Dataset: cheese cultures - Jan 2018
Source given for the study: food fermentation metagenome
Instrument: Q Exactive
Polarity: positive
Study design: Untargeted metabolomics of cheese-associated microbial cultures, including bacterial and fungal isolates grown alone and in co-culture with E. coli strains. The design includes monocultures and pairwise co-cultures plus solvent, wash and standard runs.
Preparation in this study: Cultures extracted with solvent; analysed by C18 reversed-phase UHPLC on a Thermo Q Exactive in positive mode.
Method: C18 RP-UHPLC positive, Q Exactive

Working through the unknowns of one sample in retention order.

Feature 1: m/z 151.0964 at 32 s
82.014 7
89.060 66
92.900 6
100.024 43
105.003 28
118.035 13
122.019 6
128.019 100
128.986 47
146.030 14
Composition C6H15O4+; not identified further. Much of the strong signal is not assigned to this ion.

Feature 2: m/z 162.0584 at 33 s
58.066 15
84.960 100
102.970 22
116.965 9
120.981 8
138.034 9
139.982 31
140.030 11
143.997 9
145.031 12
Ion formula probably C6H12NO2S+. This scan alone may not settle the call. Much of the strong signal is not assigned to this ion.

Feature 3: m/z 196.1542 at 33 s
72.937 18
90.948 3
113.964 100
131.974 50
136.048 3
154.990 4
Reads as inorganic or metal-containing ion.

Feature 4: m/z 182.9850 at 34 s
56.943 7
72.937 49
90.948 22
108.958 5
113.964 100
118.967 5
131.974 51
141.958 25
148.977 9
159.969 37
Reads as inorganic or metal-containing ion.

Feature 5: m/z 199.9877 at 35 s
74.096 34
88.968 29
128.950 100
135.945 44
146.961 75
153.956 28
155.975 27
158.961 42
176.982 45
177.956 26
Reads as inorganic or metal-containing ion.

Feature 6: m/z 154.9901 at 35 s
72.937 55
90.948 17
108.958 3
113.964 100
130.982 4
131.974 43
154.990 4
Reads as inorganic or metal-containing ion.

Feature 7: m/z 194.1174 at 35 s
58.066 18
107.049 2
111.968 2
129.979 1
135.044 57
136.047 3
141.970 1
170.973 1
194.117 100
Ion C11H16NO2+, likely [M]+ of C11H16NO2; structure open.
Peak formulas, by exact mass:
- 58.066 = C3H8N+
- 135.044 = C8H7O2+ (C3H9N lost)
- 194.117 = precursor
Structure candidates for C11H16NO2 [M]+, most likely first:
- (4-carboxyphenyl)methyl-trimethylazanium, C[N+](C)(C)Cc1ccc(C(=O)O)cc1 0.57
- (3-carboxyphenyl)methyl-trimethylazanium, C[N+](C)(C)Cc1cccc(C(=O)O)c1 0.06
- other 0.37

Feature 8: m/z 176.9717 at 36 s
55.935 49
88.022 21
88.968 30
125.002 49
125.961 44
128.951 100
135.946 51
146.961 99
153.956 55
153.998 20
Reads as inorganic or metal-containing ion.

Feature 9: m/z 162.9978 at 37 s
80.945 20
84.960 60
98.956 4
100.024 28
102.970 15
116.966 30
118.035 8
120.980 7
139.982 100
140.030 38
Reads as inorganic or metal-containing ion.

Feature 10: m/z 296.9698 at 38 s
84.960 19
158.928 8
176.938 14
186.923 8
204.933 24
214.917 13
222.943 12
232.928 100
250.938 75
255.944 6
Reads as inorganic or metal-containing ion.

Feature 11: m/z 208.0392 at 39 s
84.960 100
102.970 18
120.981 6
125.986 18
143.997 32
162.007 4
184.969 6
Reads as calcium adduct ion (CaC7H10N3O2+).

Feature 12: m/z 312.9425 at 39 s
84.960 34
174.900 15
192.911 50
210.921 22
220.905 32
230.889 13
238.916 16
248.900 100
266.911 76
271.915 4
Reads as inorganic or metal-containing ion.

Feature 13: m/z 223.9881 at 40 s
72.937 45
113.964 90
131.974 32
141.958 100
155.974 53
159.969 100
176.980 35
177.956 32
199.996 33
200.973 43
Reads as inorganic or metal-containing ion.

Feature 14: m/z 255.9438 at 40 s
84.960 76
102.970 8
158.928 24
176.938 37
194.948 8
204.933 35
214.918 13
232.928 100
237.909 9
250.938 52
Reads as inorganic or metal-containing ion.

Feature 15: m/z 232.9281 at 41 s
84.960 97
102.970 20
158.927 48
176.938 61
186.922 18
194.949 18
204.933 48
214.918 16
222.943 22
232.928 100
Reads as inorganic or metal-containing ion.

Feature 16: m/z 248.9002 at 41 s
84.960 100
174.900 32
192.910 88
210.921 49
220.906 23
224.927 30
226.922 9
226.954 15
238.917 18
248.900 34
Reads as inorganic or metal-containing ion.

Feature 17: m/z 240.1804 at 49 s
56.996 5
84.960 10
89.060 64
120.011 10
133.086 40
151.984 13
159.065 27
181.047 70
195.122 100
Tentatively 3,6,9,12-Tetraoxatetradecan-1-ol, CCOCCOCCOCCOCCO (C10H22O5, [M+NH4]+). Class: Organooxygen compounds.
Peak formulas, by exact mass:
- 56.996 = C2HO2+
- 89.060 = C4H9O2+
- 195.122 = C8H19O5+ (C2H7N lost)
Structure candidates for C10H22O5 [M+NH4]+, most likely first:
- 3,6,9,12-Tetraoxatetradecan-1-ol, CCOCCOCCOCCOCCO 0.63
- other 0.37

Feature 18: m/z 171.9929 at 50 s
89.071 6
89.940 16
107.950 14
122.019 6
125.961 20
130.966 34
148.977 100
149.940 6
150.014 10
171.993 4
Reads as inorganic or metal-containing ion.

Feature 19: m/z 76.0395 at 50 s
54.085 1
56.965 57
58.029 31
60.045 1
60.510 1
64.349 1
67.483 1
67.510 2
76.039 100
Composition C2H6NO2+; not identified further.

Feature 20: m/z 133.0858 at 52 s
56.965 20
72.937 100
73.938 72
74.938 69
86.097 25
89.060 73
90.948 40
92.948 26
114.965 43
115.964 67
No formula scored well. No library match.

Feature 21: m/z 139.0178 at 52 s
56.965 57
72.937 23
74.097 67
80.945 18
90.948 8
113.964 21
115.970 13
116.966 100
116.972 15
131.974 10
Reads as inorganic or metal-containing ion.

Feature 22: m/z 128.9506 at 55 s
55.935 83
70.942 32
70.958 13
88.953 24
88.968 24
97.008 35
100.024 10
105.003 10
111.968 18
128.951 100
Reads as inorganic or metal-containing ion.

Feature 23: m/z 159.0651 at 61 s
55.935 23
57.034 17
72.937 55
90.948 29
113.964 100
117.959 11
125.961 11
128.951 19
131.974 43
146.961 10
Ion formula probably C7H11O4+. This spectrum alone may not be enough to confirm it. Much of the strong signal is not assigned to this ion.

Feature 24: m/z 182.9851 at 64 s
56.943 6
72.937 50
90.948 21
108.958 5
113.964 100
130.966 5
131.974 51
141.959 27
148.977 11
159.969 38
Reads as inorganic or metal-containing ion.

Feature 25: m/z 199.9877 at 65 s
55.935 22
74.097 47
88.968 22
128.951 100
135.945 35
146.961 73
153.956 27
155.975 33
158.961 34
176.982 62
Reads as inorganic or metal-containing ion.

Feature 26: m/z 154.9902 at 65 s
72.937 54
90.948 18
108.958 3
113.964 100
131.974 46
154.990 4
Reads as inorganic or metal-containing ion.

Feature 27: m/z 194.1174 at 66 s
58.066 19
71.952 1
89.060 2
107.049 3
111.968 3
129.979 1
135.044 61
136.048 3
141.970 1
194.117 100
Ion C11H16NO2+, likely [M]+ of C11H16NO2; structure open.
Peak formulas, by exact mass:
- 58.066 = C3H8N+
- 107.049 = C7H7O+ (C4H9NO lost)
- 135.044 = C8H7O2+ (C3H9N lost)
- 194.117 = precursor
Structure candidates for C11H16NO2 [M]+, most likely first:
- (4-carboxyphenyl)methyl-trimethylazanium, C[N+](C)(C)Cc1ccc(C(=O)O)cc1 0.57
- (3-carboxyphenyl)methyl-trimethylazanium, C[N+](C)(C)Cc1cccc(C(=O)O)c1 0.06
- other 0.37

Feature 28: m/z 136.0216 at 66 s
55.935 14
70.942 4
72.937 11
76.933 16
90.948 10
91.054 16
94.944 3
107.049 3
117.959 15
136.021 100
Reads as inorganic or metal-containing ion.

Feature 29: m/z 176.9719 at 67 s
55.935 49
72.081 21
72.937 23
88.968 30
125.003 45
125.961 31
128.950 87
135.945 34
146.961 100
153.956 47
Reads as inorganic or metal-containing ion.

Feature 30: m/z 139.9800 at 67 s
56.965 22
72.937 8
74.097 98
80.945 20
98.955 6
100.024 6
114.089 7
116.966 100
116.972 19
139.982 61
Reads as inorganic or metal-containing ion.
